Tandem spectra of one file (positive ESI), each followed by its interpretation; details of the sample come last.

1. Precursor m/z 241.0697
(135.044 100) "C8H7O2+"
(107.050 62) "C7H7O+"
(213.080 24)
(108.061 21)
(210.096 18)
(139.040 14) "C7H7O3+"
(163.040 14) "C9H7O3+ (C2H6O3 lost)"
(145.024 13)
(191.034 13) "C10H7O4+ (CH6O2 lost)"
(121.028 12) "C7H5O2+"
(140.041 9)
(124.053 7)
(129.041 7)
(164.037 6)
(164.048 6)
(149.021 6)
(155.979 6)
(137.033 5)
Annotation: Ion formula probably C11H13O6+. (p = 0.83). RT = 18 s Collision energy 20.

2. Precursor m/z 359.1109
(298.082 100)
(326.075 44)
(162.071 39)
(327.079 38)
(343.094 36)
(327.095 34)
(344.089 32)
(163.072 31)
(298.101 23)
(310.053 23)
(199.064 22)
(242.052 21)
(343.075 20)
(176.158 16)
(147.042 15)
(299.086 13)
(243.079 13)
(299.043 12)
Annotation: The ion is C19H19O7+. Much of the strong signal is not assigned to this ion. RT = 30 s Collision energy 20.

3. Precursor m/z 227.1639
(181.123 100) "C11H17O2+ (C2H6O lost)"
(111.044 39) "C6H7O2+"
(135.080 24)
(113.059 15) "C6H9O2+"
(125.054 13)
(145.005 12)
(121.064 11) "C8H9O+"
(119.091 8)
(122.003 8)
(105.073 8)
(138.070 8)
(195.080 7)
(124.021 7)
(189.072 7)
(181.158 6) "C12H21O+ (CH2O2 lost)"
(101.061 6) "C5H9O2+"
(135.113 6)
Annotation: Ion formula probably C13H23O3+. A better scan would help confirm this. (p = 0.69). RT = 53 s Collision energy 20.

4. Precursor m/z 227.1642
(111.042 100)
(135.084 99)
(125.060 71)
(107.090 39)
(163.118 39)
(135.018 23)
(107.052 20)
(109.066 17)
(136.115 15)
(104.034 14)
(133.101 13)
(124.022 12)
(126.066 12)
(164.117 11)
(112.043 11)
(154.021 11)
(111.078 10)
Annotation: Ion formula probably C13H23O3+. Much of the strong signal is not assigned to this ion. RT = 53 s Collision energy 20.

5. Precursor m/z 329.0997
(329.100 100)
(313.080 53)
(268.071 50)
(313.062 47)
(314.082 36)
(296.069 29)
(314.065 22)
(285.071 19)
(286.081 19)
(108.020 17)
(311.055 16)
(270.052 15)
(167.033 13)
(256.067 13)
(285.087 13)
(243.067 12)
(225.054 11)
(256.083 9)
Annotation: Ion formula probably C18H17O6+. RT = 35 s Collision energy 20.

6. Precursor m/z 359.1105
(298.086 100)
(359.112 82) "precursor"
(326.080 80)
(162.066 51)
(343.073 35)
(298.072 31)
(344.090 26)
(299.088 19)
(183.030 15) "C8H7O5+"
(327.081 15)
(185.053 15)
(108.022 13)
(304.075 12)
(147.052 11)
(197.041 10)
(136.009 9)
(163.082 9)
(270.075 9)
Annotation: C19H19O7+; most likely C19H18O7 as [M+H]+. No structure assigned. (p = 0.75). RT = 26 s Collision energy 20.
Possible structures for C19H18O7 [M+H]+ (probability): COc1ccc(-c2oc3cc(OC)c(OC)c(O)c3c(=O)c2C)cc1O, p=14%; 4-(4-hydroxy-3-methoxyphenyl)-5,6,7-trimethoxychromen-2-one, COc1cc(-c2cc(=O)oc3cc(OC)c(OC)c(OC)c23)ccc1O, p=6%; COc1cc(OC)cc(-c2oc3cc(OC)cc(OC)c3c(=O)c2O)c1, p=3%; something else, p=77%

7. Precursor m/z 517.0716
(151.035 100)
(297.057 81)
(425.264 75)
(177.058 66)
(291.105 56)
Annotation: The ion is C22H22KO12+. This ion alone may not settle the call. RT = 15 s Collision energy 20.

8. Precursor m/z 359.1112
(326.078 100)
(359.110 58) "precursor"
(162.067 39)
(298.091 30)
(298.075 25)
(344.090 22)
(343.087 19)
(136.017 18)
(163.072 17)
(341.103 15) "C19H17O6+ (H2O lost)"
(299.053 12) "C16H11O6+ (C3H8O lost)"
(299.075 11)
(310.052 11)
(343.071 10)
(211.076 10) "C14H11O2+"
(327.083 9)
(344.076 9)
(315.089 8) "C17H15O6+ (C2H4O lost)"
Annotation: Ion formula probably C19H19O7+. (p = 0.66). RT = 28 s Collision energy 20.
Possible structures for C19H18O7 [M+H]+ (probability): COc1cc(OC)c2c(=O)c(O)c(-c3ccc(OC)c(OC)c3)oc2c1, p=10%; something else, p=90%

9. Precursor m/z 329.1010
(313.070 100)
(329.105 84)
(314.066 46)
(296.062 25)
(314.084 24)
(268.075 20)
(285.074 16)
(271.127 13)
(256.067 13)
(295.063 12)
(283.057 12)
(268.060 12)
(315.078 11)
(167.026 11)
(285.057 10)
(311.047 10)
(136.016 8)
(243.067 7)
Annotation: C18H17O6+; most likely C18H16O6 as [M+H]+. No structure assigned. RT = 37 s Collision energy 20.

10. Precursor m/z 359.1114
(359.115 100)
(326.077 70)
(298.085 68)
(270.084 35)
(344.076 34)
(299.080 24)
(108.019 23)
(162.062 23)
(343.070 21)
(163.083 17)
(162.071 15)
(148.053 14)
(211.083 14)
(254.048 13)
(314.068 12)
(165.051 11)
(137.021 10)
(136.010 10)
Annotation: Ion formula probably C19H19O7+. RT = 29 s Collision energy 20.

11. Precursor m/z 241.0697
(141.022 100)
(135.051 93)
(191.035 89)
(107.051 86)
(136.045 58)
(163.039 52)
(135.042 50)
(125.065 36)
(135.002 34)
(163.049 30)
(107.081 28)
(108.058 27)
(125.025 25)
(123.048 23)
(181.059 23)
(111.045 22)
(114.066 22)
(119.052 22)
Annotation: Ion formula probably C11H13O6+. A better scan would help confirm this. Much of the strong signal is not assigned to this ion. RT = 17 s Collision energy 20.

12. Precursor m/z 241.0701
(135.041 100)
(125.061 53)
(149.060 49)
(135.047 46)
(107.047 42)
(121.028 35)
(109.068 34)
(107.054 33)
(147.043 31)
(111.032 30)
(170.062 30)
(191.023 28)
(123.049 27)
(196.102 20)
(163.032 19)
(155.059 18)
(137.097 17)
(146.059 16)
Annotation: Ion formula probably C11H13O6+. Much of the strong signal is not assigned to this ion. RT = 19 s Collision energy 20.

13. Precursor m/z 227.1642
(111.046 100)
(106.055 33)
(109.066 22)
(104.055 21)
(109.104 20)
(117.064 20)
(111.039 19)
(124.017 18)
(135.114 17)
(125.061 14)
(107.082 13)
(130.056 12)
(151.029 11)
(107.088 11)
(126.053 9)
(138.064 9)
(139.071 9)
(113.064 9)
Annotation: Ion formula probably C13H23O3+. A better scan would help confirm this. Much of the strong signal is not assigned to this ion. RT = 53 s Collision energy 20.

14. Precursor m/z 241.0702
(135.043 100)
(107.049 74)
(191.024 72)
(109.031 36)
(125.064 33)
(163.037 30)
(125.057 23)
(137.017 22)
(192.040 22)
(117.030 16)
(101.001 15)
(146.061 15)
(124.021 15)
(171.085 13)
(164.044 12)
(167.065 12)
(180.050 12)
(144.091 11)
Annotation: Ion formula probably C11H13O6+. Much of the strong signal is not assigned to this ion. RT = 18 s Collision energy 20.

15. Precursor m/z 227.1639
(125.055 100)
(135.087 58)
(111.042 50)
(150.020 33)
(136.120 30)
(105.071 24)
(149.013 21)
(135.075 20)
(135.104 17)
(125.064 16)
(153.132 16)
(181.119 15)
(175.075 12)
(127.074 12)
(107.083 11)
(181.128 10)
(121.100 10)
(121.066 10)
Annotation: Ion formula probably C13H23O3+. A better scan would help confirm this. Much of the strong signal is not assigned to this ion. RT = 53 s Collision energy 20.

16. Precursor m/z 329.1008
(313.071 100) "C17H13O6+ (CH4 lost)"
(329.101 75) "precursor"
(268.074 53)
(314.075 49)
(133.063 30)
(285.075 29) "C16H13O5+ (C2H4O lost)"
(296.064 19)
(226.048 17)
(269.080 15)
(242.053 14)
(256.069 13)
(270.055 11)
(284.066 10)
(225.041 8) "C10H9O6+"
(311.047 7)
(132.063 7)
(132.053 6)
(136.020 6)
Annotation: C18H17O6+; most likely C18H16O6 as [M+H]+. No structure assigned. Likely class: Flavonoids. (p = 0.81). RT = 36 s Collision energy 20.

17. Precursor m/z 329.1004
(313.068 100) "C17H13O6+ (CH4 lost)"
(329.099 66) "precursor"
(285.070 34)
(314.086 25)
(270.051 19)
(136.018 17)
(286.084 13)
(269.068 12)
(314.065 11)
(315.082 11)
(268.070 10)
(296.076 9)
(283.058 6) "C16H11O5+ (C2H6O lost)"
(297.064 6)
(136.048 6)
(296.052 6)
(256.064 5)
(257.074 5)
Annotation: C18H17O6+; most likely C18H16O6 as [M+H]+. No structure assigned. Likely class: Flavonoids. (p = 0.84). RT = 38 s Collision energy 20.

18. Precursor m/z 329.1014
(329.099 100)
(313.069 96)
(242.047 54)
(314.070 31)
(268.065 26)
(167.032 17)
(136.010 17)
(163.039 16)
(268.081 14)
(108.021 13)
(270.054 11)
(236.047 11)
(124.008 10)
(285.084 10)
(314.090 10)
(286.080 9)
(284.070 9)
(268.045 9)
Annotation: The ion is C18H17O6+. A better scan would help confirm this. RT = 37 s Collision energy 20.

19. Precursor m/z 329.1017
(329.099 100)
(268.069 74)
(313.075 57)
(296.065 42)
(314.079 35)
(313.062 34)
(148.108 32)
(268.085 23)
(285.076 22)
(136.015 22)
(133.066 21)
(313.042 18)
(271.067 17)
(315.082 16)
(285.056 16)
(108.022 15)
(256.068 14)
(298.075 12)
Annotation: Ion formula probably C18H17O6+. Much of the strong signal is not assigned to this ion. RT = 29 s Collision energy 20.

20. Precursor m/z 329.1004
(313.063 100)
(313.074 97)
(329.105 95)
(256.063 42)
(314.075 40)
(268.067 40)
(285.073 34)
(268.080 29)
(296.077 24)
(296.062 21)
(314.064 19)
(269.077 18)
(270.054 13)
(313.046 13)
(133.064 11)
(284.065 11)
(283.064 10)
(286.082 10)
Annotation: Ion formula probably C18H17O6+. Much of the strong signal is not assigned to this ion. RT = 33 s Collision energy 20.

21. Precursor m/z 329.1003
(313.072 100) "C17H13O6+ (CH4 lost)"
(329.101 93) "precursor"
(268.073 52)
(314.076 49)
(296.067 31)
(173.009 28) "C6H5O6+"
(285.072 27)
(167.033 16) "C8H7O4+"
(314.059 14)
(299.036 14)
(133.068 12)
(285.087 11)
(151.053 11) "C12H7+"
(284.065 10)
(286.086 10)
(283.072 9)
(286.072 8)
(242.064 7)
Annotation: C18H17O6+; most likely C18H16O6 as [M+H]+. No structure assigned. Likely class: Flavonoids. (p = 0.82). RT = 33 s Collision energy 20.

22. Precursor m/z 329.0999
(329.101 100) "precursor"
(313.072 85) "C17H13O6+ (CH4 lost)"
(268.073 46)
(314.075 31)
(296.057 30)
(296.073 28)
(136.016 16)
(256.077 16)
(268.084 16)
(197.063 14)
(311.057 14)
(269.079 14)
(240.076 12)
(242.067 11)
(108.022 11)
(167.034 11) "C8H7O4+"
(285.063 11)
(135.048 8)
Annotation: Ion formula probably C18H17O6+. Likely class: Flavonoids. (p = 0.86). RT = 30 s Collision energy 20.

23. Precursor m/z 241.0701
(107.048 100) "C7H7O+"
(135.045 43) "C8H7O2+"
(191.042 30)
(144.053 24)
(225.070 21)
(163.041 20) "C9H7O3+ (C2H6O3 lost)"
(135.053 17)
(181.049 16) "C9H9O4+ (C2H4O2 lost)"
(147.116 11)
(198.115 10)
(135.036 10)
(139.074 10) "C8H11O2+"
(111.082 9) "C7H11O+"
(191.027 9)
(123.046 9)
(185.105 9)
(174.096 8)
(125.063 8)
Annotation: Ion formula probably C11H13O6+. (p = 0.68). RT = 20 s Collision energy 20.

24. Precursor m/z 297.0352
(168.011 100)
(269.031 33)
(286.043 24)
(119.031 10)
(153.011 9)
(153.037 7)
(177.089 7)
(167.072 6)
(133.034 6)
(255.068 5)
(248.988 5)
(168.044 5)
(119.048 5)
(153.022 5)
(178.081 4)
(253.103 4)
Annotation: Formula candidates: C12H13N2O3S2+ (68% of fragment height). The first would be C12H12N2O3S2 as [M+H]+. Assuming C12H13N2O3S2+: assigned ions: 177.089 C11H13O2+, 168.044 C11H6NO+, 168.011 C7H6NO2S+, 167.072 C9H11O3+, 153.037 C8H9OS+, 153.011 C6H5N2OS+, 133.034 C5H9O2S+, 119.048 C8H7O+. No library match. RT = 19 s Collision energy 20.

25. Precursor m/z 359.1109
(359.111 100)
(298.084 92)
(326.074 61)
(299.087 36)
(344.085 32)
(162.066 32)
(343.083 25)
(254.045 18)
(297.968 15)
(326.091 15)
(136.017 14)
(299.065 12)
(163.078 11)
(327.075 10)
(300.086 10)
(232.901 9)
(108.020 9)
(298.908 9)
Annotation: C19H19O7+; most likely C19H18O7 as [M+H]+. No structure assigned. RT = 28 s Collision energy 20.

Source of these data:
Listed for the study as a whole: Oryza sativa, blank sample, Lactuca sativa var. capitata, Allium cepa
Acquired on: Waters Xevo G2 Q-Tof
Sample: tissue: leaf, stem; organism: Sesamum indicum; growth med: soil (promix and vermiculite)
Dataset: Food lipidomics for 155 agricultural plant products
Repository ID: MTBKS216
